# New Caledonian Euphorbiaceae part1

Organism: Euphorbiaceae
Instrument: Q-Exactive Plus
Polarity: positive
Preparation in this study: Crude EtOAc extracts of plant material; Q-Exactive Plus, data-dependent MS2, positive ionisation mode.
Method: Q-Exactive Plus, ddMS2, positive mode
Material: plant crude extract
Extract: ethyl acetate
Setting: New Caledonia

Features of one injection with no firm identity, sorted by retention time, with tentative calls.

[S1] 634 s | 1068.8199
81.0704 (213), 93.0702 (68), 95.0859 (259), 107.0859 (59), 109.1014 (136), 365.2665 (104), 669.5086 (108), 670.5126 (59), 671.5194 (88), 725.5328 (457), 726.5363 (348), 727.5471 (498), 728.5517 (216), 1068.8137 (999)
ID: Fragments with one fitting formula: 109.1014 C8H13+, 107.0859 C8H11+, 95.0859 C7H11+, 93.0702 C7H9+, 81.0704 C6H9+.

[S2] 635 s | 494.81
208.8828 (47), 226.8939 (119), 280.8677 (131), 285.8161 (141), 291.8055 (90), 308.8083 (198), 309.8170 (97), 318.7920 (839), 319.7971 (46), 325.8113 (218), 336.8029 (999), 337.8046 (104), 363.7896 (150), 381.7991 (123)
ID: Reads as inorganic or metal-containing ion. Confidence 0.80.

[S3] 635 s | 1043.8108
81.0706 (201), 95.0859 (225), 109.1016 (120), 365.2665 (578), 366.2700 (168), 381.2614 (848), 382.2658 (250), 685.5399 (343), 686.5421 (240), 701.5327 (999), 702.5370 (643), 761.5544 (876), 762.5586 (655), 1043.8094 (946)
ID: Fragments with one fitting formula: 109.1016 C8H13+, 95.0859 C7H11+.

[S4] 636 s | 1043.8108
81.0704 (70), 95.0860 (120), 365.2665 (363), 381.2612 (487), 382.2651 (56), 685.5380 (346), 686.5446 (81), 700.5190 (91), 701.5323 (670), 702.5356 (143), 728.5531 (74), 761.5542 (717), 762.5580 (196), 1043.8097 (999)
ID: Fragments with one fitting formula: 95.0860 C7H11+, 81.0704 C6H9+.

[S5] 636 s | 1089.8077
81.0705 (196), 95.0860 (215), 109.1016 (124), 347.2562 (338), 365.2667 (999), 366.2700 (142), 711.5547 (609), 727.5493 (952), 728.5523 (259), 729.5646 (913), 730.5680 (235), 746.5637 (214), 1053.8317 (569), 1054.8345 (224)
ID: Fragments with one fitting formula: 109.1016 C8H13+, 95.0860 C7H11+, 81.0705 C6H9+.

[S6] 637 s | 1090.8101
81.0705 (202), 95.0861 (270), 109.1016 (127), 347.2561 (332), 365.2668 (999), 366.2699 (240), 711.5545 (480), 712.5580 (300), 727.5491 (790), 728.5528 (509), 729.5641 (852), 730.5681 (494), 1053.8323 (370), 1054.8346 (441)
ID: Fragments with one fitting formula: 109.1016 C8H13+, 95.0861 C7H11+, 81.0705 C6H9+.

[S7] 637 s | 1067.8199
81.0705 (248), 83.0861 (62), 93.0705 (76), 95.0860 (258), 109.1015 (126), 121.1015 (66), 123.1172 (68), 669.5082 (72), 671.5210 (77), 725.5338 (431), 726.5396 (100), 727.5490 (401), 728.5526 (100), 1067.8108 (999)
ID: Fragments with one fitting formula: 109.1015 C8H13+, 95.0860 C7H11+, 93.0705 C7H9+, 83.0861 C6H11+, 81.0705 C6H9+.

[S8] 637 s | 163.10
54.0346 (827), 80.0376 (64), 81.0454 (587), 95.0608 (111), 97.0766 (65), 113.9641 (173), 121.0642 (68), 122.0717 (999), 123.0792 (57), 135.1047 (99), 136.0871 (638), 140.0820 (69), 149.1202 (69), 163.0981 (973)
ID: Fragments with one fitting formula: 136.0871 C7H10N3+, 122.0717 C6H8N3+, 95.0608 C5H7N2+, 81.0454 C4H5N2+.

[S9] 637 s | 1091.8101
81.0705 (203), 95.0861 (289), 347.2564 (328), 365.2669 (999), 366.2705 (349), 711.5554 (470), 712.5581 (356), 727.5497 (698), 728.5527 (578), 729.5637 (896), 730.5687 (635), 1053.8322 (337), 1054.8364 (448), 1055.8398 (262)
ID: Fragments with one fitting formula: 95.0861 C7H11+, 81.0705 C6H9+.

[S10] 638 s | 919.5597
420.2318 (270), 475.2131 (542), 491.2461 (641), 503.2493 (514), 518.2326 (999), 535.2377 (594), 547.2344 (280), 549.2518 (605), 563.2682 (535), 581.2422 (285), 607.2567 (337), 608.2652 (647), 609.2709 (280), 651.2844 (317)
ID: Unassigned.

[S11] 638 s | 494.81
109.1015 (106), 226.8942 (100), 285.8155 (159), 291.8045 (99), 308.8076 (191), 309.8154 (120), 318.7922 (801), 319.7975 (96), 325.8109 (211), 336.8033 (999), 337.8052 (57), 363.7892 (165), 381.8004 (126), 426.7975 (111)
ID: Reads as inorganic or metal-containing ion. Confidence 0.80.

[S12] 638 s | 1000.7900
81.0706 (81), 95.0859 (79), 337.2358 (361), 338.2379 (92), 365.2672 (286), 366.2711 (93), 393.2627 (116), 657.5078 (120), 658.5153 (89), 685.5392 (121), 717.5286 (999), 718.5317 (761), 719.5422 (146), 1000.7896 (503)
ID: Fragments with one fitting formula: 95.0859 C7H11+, 81.0706 C6H9+.

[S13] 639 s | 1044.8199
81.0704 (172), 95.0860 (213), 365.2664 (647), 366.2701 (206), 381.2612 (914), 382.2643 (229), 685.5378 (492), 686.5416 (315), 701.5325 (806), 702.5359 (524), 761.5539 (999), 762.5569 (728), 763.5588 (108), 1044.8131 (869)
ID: Fragments with one fitting formula: 95.0860 C7H11+, 81.0704 C6H9+.

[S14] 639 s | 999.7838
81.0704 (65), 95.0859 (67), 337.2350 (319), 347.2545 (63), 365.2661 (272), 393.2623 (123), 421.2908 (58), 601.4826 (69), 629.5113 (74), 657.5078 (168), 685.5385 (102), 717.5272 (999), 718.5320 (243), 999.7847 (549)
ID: Fragments with one fitting formula: 95.0859 C7H11+, 81.0704 C6H9+.

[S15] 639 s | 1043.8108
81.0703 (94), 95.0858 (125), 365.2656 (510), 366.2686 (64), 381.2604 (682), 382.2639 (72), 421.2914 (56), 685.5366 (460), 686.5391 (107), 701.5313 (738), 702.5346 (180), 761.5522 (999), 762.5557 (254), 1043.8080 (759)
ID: Fragments with one fitting formula: 95.0858 C7H11+, 81.0703 C6H9+.
